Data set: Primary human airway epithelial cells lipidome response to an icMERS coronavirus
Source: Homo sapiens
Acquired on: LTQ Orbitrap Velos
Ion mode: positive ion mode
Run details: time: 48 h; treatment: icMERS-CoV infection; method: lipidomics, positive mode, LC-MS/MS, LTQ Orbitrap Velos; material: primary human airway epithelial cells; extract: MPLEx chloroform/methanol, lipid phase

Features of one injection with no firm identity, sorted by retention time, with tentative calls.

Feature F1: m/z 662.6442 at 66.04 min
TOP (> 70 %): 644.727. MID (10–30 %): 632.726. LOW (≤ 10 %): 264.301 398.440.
Composition C43H84NO3+; not identified further. A better scan would help confirm this. Some main peaks are unassigned, so the spectrum may be mixed.

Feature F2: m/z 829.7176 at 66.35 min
TOP (> 70 %): 184.001 [C3H7NO6P+]. HIGH (30–70 %): 573.519 688.704 811.763. LOW (≤ 10 %): 499.476 517.568 545.488 601.618 644.583 687.714.
Tentatively the lipid PE-Cer 46:1;O2 (C48H97N2O6P, [M+H]+). (p = 0.51)

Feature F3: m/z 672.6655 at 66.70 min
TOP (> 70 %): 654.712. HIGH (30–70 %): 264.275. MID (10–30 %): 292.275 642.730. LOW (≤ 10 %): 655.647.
Tentative composition C45H86NO2+. Some main peaks are unassigned, so the spectrum may be mixed.

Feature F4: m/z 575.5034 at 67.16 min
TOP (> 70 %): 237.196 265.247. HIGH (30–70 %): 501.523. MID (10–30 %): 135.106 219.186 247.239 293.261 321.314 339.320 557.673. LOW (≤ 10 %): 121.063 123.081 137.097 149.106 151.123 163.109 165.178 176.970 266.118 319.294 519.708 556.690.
Tentative composition C37H67O4+.

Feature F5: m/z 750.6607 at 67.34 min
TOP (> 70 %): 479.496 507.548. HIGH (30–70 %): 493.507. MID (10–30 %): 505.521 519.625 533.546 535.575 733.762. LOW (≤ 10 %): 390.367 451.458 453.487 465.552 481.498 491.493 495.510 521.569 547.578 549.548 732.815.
Composition C46H88NO6+; not identified further. A better scan would help confirm this.

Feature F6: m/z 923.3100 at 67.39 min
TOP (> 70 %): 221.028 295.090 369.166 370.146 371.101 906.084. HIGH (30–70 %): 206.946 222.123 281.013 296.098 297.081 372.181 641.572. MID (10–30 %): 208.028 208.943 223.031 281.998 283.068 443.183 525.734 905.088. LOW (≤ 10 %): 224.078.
Reads as siloxane background ion. A better scan would help confirm this. (p = 0.93)

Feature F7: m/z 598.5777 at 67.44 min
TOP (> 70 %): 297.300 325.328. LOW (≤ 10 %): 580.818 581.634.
Tentative composition C37H76NO4+.

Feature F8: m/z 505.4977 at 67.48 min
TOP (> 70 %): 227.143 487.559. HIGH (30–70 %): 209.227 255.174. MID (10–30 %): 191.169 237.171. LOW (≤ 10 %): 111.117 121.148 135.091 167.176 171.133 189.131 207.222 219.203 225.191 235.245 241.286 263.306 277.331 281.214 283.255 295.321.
Tentative composition C34H65O2+.
